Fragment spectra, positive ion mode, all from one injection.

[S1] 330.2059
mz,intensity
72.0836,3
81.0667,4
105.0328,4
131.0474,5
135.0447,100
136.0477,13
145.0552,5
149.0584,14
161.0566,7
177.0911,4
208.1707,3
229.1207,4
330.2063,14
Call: Ion formula probably C20H28NO3+. The call may need more than this one scan. Estimated probability 0.58. tR 417 s.
Assigned peaks: 330.2063 C20H28NO3+ (precursor) | 135.0447 C8H7O2+ | 105.0328 C7H5O+

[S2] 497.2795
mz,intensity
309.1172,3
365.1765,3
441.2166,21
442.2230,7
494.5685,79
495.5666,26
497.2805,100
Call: The ion is C28H43NaO4P+. Another ion of the same compound would help confirm this. tR 497 s.

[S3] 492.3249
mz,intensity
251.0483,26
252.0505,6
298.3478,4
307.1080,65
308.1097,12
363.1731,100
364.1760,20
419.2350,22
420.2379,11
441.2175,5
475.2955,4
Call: [M+NH4]+ of C28H43O4P; best candidate, uncertain: bis(2,4-ditert-butylphenyl) hydrogen phosphate, CC(C)(C)c1ccc(OP(=O)(O)Oc2ccc(C(C)(C)C)cc2C(C)(C)C)c(C(C)(C)C)c1. Class: Organic phosphoric acids and derivatives. Estimated probability 0.63. tR 498 s.
Assigned peaks: 475.2955 C28H44O4P+ | 419.2350 C24H36O4P+ | 363.1731 C20H28O4P+ | 307.1080 C16H20O4P+
Possible structures for C28H43O4P [M+NH4]+ (probability): bis(2,4-ditert-butylphenyl) hydrogen phosphate, CC(C)(C)c1ccc(OP(=O)(O)Oc2ccc(C(C)(C)C)cc2C(C)(C)C)c(C(C)(C)C)c1 63% | bis(2,6-ditert-butylphenyl) hydrogen phosphate, CC(C)(C)c1cccc(C(C)(C)C)c1OP(=O)(O)Oc1c(C(C)(C)C)cccc1C(C)(C)C 4% | bis(3,5-ditert-butylphenyl) hydrogen phosphate, CC(C)(C)c1cc(OP(=O)(O)Oc2cc(C(C)(C)C)cc(C(C)(C)C)c2)cc(C(C)(C)C)c1 3% | none of these 30%

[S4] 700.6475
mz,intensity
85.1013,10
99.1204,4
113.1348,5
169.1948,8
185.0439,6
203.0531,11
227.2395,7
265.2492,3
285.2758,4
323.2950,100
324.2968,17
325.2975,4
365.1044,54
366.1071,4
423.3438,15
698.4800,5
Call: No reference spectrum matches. No confident formula. Small ions: 169.1948 C12H25+, 85.1013 C6H13+. tR 655 s.

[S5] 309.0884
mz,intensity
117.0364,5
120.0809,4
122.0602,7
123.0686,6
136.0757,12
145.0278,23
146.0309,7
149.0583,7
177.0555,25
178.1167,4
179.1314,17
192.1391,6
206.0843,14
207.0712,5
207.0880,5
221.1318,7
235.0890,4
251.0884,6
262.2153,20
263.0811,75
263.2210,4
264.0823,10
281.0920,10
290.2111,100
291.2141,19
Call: Ion formula probably C17H13N2O4+. tR 282 s.

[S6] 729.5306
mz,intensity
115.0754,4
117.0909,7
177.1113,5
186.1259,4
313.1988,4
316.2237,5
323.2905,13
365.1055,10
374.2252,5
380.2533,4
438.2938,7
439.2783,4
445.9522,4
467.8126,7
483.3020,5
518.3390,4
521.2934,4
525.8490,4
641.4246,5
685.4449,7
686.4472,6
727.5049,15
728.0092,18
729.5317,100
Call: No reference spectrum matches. No confident formula. Small ions: 117.0909 C6H13O2+, 115.0754 C6H11O2+. tR 662 s.

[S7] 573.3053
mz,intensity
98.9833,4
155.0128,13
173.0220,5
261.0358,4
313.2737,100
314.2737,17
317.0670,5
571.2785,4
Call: Likely the lipid LPI 16:0 (C25H49O12P, [M+H]+). Estimated probability 0.89. tR 408 s.
Assigned peaks: 313.2737 C19H37O3+ | 98.9833 H4O4P+

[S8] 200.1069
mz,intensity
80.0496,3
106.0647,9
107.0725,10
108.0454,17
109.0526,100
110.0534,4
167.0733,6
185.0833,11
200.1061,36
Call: [M+H]+ of C13H13NO; a weak lead is 3-(4-methylanilino)phenol, Cc1ccc(Nc2cccc(O)c2)cc1 or something close to it. Class: Benzene and substituted derivatives. Estimated probability 0.50. tR 334 s.
Assigned peaks: 200.1061 C13H14NO+ (precursor) | 185.0833 C12H11NO+• | 109.0526 C6H7NO+• | 106.0647 C7H8N+

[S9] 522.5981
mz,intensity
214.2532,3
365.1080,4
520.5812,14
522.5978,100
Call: The ion is C36H76N+. tR 613 s.

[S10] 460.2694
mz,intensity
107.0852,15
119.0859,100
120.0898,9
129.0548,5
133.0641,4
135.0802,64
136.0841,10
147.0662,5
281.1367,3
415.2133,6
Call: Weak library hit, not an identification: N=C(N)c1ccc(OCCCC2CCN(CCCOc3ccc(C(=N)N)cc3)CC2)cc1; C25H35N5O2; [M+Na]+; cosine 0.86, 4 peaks. No confident formula. Small ions: 135.0802 C9H11O+, 119.0859 C9H11+, 107.0852 C8H11+. tR 379 s.

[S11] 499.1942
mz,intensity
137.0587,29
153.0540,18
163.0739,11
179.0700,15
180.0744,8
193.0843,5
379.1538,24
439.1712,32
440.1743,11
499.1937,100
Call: [M+Na]+ of C25H32O9; best candidate, uncertain: COc1cc(CCC(CC(CCc2cc(O)c(O)c(OC)c2)OC(C)=O)OC(C)=O)ccc1O. Class: Diarylheptanoids. Estimated probability 0.55. tR 333 s.
Assigned peaks: 499.1937 C25H32NaO9+ (precursor) | 439.1712 C23H28NaO7+ | 379.1538 C23H23O5+ | 193.0843 C9H14NaO3+ | 179.0700 C10H11O3+ | 153.0540 C8H9O3+ | 137.0587 C8H9O2+
Possible structures for C25H32O9 [M+Na]+ (probability): COc1cc(CCC(CC(CCc2cc(O)c(O)c(OC)c2)OC(C)=O)OC(C)=O)ccc1O 55% | none of these 45%

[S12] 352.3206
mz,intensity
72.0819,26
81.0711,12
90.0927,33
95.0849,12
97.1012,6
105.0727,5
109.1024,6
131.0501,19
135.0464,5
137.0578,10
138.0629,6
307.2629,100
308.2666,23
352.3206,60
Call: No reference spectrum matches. No confident formula. Neutral losses: C2H7N to 307.2629. Small ions: 97.1012 C7H13+, 95.0849 C7H11+. tR 437 s.

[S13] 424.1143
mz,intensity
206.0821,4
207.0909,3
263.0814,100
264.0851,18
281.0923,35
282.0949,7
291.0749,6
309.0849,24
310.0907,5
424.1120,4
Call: Ion C21H18N3O7+, likely [M+H]+ of C21H17N3O7; structure open. Estimated probability 0.85. tR 283 s.
Assigned peaks: 424.1120 C21H18N3O7+ (precursor) | 281.0923 C16H13N2O3+ | 263.0814 C16H11N2O2+
Possible structures for C21H17N3O7 [M+H]+ (probability): O=C(O)CC(NC(=O)c1cc2c([nH]c3ccccc32)c(-c2ccc(CO)o2)n1)C(=O)O (in silico) 17% | none of these 83%

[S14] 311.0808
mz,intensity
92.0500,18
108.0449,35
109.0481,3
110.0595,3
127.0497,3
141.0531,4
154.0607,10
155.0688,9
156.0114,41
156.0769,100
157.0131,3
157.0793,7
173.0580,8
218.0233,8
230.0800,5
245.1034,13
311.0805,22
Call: [M+H]+ of C12H14N4O4S, probably Sulfadimethoxine, COc1cc(NS(=O)(=O)c2ccc(N)cc2)nc(OC)n1. Class: Benzene and substituted derivatives. Estimated probability 0.79. tR 260 s.
Assigned peaks: 311.0805 C12H15N4O4S+ (precursor) | 245.1034 C12H13N4O2+ | 218.0233 C6H8N3O4S+ (piece *S(=O)(=O)Nc1cc(OC)nc(OC)n1) | 156.0769 C6H10N3O2+ (piece *Nc1cc(OC)nc(OC)n1) | 156.0114 C6H6NO2S+ (piece *S(=O)(=O)c1ccc(N)cc1) | 154.0607 C6H8N3O2+ (piece *Nc1cc(OC)nc(OC)n1) | 108.0449 C6H6NO+ | 92.0500 C6H6N+ (piece *c1ccc(N)cc1)
Possible structures for C12H14N4O4S [M+H]+ (probability): Sulfadimethoxine, COc1cc(NS(=O)(=O)c2ccc(N)cc2)nc(OC)n1 79% | sulphamoprine, COc1cc(OC)nc(NS(=O)(=O)c2ccc(N)cc2)n1 9% | Sulfadoxine, COc1ncnc(NS(=O)(=O)c2ccc(N)cc2)c1OC 5% | none of these 7%

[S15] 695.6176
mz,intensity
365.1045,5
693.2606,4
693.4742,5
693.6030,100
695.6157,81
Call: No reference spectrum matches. Tentative formulas, best first: C43H83O6+ (score 0.09, explains 26%). tR 701 s.

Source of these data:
Source given for the study: food metagenome
Instrument: maXis
Preparation in this study: Standard ethanol extraction of liquid foods; C18 reversed-phase UHPLC on a Bruker maXis Impact, positive polarity data-dependent MS/MS.
Study design: Untargeted LC-MS/MS metabolomics of non-fermented liquid foods and beverages such as sauces, juices, milks and sodas, from the Global FoodOmics project. Samples are ethanol extracts of diverse food items, with blanks and a standard mix as controls.
Run details: extract: ethanol; method: C18 RP-UHPLC, positive mode, maXis Impact; material: Salad_dressing_NFS_for_salads
Data set: GFOP - Food - Plate8 normalLQ
Tags: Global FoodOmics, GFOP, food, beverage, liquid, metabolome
